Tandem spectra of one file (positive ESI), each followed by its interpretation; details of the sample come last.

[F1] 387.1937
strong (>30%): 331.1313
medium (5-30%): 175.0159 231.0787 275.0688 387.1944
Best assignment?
Losses from the precursor: C4H8 to 331.1313. Tentative formulas, best first: C19H32O6P+ (100% of fragment height); C24H28NaO3+ (100% of fragment height). Assuming C19H32O6P+: peaks explained: 331.1313 C15H24O6P+, 275.0688 C11H16O6P+, 231.0787 C10H16O4P+, 175.0159 C6H8O4P+. Retention 243 s.

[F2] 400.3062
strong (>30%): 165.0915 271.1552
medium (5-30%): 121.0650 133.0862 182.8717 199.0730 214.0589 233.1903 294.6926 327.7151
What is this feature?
[M+NH4]+ of C22H38O5; a weak lead is Triton X-45(n=4), CC(C)(C)CC(C)(C)c1ccc(OCCOCCOCCOCCO)cc1 or something close to it. Retention 219 s.
Annotated peaks: 271.1552: C14H23O5+; 165.0915: C10H13O2+; 121.0650: C8H9O+
Candidates for C22H38O5 [M+NH4]+, with the chance of each: 0.41 Triton X-45(n=4), CC(C)(C)CC(C)(C)c1ccc(OCCOCCOCCOCCO)cc1; 0.04 CCCCCC(C)(C)c1ccc(OCCOCCOCCOCCO)cc1; 0.55 none of these

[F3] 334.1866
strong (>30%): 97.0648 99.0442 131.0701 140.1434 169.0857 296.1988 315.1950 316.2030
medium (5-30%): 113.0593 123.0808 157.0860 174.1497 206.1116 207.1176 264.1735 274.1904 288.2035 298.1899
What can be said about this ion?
Best ion formula, uncertain: C15H28NO7+. Retention 195 s.

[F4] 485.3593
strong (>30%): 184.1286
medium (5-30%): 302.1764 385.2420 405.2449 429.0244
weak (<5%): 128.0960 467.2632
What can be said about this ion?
Best ion formula, uncertain: C26H49N2O6+. This scan alone may not settle the call. Much of the strong signal is not assigned to this ion. Retention 210 s.

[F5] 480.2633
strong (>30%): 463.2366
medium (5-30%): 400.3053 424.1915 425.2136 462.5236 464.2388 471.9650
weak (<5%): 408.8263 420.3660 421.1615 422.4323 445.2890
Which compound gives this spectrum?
Losses from the precursor: NH3 to 463.2366, SO3 to 400.3053. Tentative formulas, best first: C22H42NO8S+ (32% of fragment height). Retention 222 s.

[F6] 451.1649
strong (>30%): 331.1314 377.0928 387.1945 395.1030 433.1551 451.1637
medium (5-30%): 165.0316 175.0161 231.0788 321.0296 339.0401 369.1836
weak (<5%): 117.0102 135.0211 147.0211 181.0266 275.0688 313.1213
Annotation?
Losses from the precursor: H2O to 433.1551, C4H8 to 395.1030. Tentative formulas, best first: C19H33O8P2+ (99% of fragment height); C24H29NaO5P+ (99% of fragment height). If right, neutral C19H32O8P2, [M+H]+. Assuming C19H33O8P2+: fragment formulas: 433.1551 C19H31O7P2+, 395.1030 C15H25O8P2+, 377.0928 C15H23O7P2+, 369.1836 C19H30O5P+, 339.0401 C11H17O8P2+, 321.0296 C11H15O7P2+, 313.1213 C15H22O5P+, 231.0788 C10H16O4P+, 175.0161 C6H8O4P+, 165.0316 C5H10O4P+. Retention 220 s.

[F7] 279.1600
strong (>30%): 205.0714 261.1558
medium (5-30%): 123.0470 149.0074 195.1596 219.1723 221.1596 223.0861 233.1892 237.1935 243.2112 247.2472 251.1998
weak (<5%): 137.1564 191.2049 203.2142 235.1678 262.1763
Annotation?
Composition C16H23O4+; not identified further. This scan alone may not settle the call. Much of the strong signal is not assigned to this ion. Retention 213 s.

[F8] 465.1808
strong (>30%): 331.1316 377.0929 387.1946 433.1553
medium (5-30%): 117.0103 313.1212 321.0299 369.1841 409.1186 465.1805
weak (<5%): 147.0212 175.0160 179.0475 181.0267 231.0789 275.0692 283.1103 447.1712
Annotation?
Losses from the precursor: CH4O to 433.1553, C4H8 to 409.1186. Tentative formulas, best first: C20H35O8P2+ (100% of fragment height). If right, neutral C20H34O8P2, [M+H]+. Assuming C20H35O8P2+: peaks explained: 447.1712 C20H33O7P2+, 433.1553 C19H31O7P2+, 409.1186 C16H27O8P2+, 377.0929 C15H23O7P2+, 369.1841 C19H30O5P+, 321.0299 C11H15O7P2+, 313.1212 C15H22O5P+, 181.0267 C5H10O5P+. Retention 223 s.

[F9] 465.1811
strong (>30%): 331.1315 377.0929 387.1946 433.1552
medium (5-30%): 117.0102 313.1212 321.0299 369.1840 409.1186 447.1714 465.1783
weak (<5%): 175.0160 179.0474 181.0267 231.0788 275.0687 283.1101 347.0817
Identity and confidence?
Losses from the precursor: CH4O to 433.1552, C4H8 to 409.1186. Tentative formulas, best first: C20H35O8P2+ (100% of fragment height). If right, neutral C20H34O8P2, [M+H]+. Assuming C20H35O8P2+: peaks explained: 447.1714 C20H33O7P2+, 433.1552 C19H31O7P2+, 409.1186 C16H27O8P2+, 377.0929 C15H23O7P2+, 369.1840 C19H30O5P+, 321.0299 C11H15O7P2+, 313.1212 C15H22O5P+, 181.0267 C5H10O5P+. Retention 217 s.

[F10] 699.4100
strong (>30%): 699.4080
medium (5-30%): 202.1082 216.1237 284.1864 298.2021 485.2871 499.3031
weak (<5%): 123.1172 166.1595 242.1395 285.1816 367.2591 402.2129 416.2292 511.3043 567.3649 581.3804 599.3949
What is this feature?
Low-mass fragments fit 166.1595 C11H20N+, 123.1172 C9H15+. Retention 190 s.

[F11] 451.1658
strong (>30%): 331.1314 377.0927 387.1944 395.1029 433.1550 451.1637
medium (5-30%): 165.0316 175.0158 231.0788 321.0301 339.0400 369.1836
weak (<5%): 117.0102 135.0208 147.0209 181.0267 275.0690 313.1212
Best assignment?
Losses from the precursor: H2O to 433.1550, C4H8 to 395.1029. Tentative formulas, best first: C19H33O8P2+ (98% of fragment height). If right, neutral C19H32O8P2, [M+H]+. Assuming C19H33O8P2+: main product ions: 433.1550 C19H31O7P2+, 395.1029 C15H25O8P2+, 377.0927 C15H23O7P2+, 369.1836 C19H30O5P+, 339.0400 C11H17O8P2+, 321.0301 C11H15O7P2+, 313.1212 C15H22O5P+, 231.0788 C10H16O4P+, 175.0158 C6H8O4P+, 165.0316 C5H10O4P+. Retention 211 s.

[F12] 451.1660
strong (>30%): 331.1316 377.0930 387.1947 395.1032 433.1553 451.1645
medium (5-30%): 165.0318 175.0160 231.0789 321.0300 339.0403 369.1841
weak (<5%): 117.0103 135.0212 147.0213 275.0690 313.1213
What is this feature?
Losses from the precursor: H2O to 433.1553, C4H8 to 395.1032. Tentative formulas, best first: C19H33O8P2+ (100% of fragment height). Retention 230 s.

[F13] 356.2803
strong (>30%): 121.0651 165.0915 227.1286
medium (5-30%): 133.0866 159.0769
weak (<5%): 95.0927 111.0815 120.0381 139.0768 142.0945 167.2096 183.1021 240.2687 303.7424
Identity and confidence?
[M+NH4]+ of C20H34O4; a weak lead is CC(C)(C)CC(C)(C)c1ccc(OCCOCCOCCO)cc1 or something close to it. Likely class: Benzene and substituted derivatives. Retention 226 s.
Annotated peaks: 240.2687: C16H34N+; 227.1286: C12H19O4+; 183.1021: C10H15O3+; 165.0915: C10H13O2+; 121.0651: C8H9O+
Candidates for C20H34O4 [M+NH4]+, with the chance of each: 0.38 CC(C)(C)CC(C)(C)c1ccc(OCCOCCOCCO)cc1; 0.06 CCCCCC(C)(C)c1ccc(OCCOCCOCCO)cc1; 0.56 none of these

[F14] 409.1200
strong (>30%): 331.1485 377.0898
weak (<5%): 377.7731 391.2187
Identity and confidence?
Reads as metal adduct ion. This scan alone may not settle the call. Retention 251 s.

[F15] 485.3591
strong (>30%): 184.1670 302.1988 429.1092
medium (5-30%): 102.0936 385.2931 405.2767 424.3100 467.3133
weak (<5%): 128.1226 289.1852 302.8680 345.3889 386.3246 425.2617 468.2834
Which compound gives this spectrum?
Best ion formula, uncertain: C26H49N2O6+. Retention 201 s.

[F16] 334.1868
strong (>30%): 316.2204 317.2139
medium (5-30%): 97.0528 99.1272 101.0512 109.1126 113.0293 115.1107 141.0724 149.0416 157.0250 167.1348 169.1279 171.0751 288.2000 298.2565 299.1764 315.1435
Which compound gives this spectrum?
Composition C15H28NO7+; not identified further. This scan alone may not settle the call. Much of the strong signal is not assigned to this ion. Retention 206 s.

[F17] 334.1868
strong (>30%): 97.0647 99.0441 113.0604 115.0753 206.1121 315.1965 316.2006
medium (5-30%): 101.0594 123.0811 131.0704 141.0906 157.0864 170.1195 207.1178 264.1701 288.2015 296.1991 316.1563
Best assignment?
Composition C15H28NO7+; not identified further. This scan alone may not settle the call. Retention 205 s.

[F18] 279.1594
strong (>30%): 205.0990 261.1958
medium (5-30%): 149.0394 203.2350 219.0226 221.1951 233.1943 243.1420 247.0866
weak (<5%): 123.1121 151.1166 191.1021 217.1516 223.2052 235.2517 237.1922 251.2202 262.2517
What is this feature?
Composition C16H23O4+; not identified further. This scan alone may not settle the call. Much of the strong signal is not assigned to this ion. Retention 200 s.

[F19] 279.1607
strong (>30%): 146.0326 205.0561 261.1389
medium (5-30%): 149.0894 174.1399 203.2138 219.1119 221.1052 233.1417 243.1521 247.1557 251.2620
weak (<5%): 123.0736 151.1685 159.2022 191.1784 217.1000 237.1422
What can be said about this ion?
Best ion formula, uncertain: C16H23O4+. This scan alone may not settle the call. Much of the strong signal is not assigned to this ion. Retention 192 s.

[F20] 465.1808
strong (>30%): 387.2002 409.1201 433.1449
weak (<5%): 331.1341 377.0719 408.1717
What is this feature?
Tentative formulas, best first: C29H25N2O4+ (88% of fragment height). Retention 224 s.

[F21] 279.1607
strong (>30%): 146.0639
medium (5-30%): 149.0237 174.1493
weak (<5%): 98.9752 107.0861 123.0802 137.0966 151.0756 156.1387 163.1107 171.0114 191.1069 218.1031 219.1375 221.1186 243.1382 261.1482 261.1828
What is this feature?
Composition C16H23O4+; not identified further. This scan alone may not settle the call. Retention 191 s.

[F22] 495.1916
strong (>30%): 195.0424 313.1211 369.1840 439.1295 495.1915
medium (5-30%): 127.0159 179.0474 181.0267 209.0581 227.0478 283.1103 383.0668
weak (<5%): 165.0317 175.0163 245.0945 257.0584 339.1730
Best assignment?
Losses from the precursor: C4H8 to 439.1295. Tentative formulas, best first: C21H37O9P2+ (100% of fragment height). If right, neutral C21H36O9P2, [M+H]+. Assuming C21H37O9P2+: fragments: 439.1295 C17H29O9P2+, 383.0668 C13H21O9P2+, 369.1840 C19H30O5P+, 313.1211 C15H22O5P+, 283.1103 C14H20O4P+, 227.0478 C10H12O4P+, 209.0581 C7H14O5P+, 195.0424 C6H12O5P+, 181.0267 C5H10O5P+, 179.0474 C6H12O4P+, 127.0159 C2H8O4P+. Retention 243 s.

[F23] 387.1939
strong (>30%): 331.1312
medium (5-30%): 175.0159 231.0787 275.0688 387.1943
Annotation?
Losses from the precursor: C4H8 to 331.1312. Tentative formulas, best first: C19H32O6P+ (100% of fragment height); C24H28NaO3+ (100% of fragment height). Assuming C19H32O6P+: fragments: 331.1312 C15H24O6P+, 275.0688 C11H16O6P+, 231.0787 C10H16O4P+, 175.0159 C6H8O4P+. Retention 233 s.

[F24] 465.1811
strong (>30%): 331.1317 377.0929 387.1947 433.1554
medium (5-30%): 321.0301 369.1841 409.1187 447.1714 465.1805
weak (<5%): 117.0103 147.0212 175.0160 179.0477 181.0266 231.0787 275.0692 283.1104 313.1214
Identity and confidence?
Losses from the precursor: CH4O to 433.1554, C4H8 to 409.1187. Tentative formulas, best first: C20H35O8P2+ (100% of fragment height). If right, neutral C20H34O8P2, [M+H]+. Assuming C20H35O8P2+: main product ions: 447.1714 C20H33O7P2+, 433.1554 C19H31O7P2+, 409.1187 C16H27O8P2+, 377.0929 C15H23O7P2+, 369.1841 C19H30O5P+, 321.0301 C11H15O7P2+, 313.1214 C15H22O5P+, 181.0266 C5H10O5P+. Retention 232 s.

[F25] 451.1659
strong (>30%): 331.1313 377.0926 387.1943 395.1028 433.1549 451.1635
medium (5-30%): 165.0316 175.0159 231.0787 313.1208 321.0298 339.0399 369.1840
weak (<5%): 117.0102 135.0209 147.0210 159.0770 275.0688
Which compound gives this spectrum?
Losses from the precursor: H2O to 433.1549, C4H8 to 395.1028. Retention 201 s.

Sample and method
Organism: Homo sapiens
MS platform: LTQ Velos ETD
This injection: method: LC-MS/MS lipidomics, positive mode; material: cerebrospinal fluid; clinical group: reference population, no known metabolic disease
Title: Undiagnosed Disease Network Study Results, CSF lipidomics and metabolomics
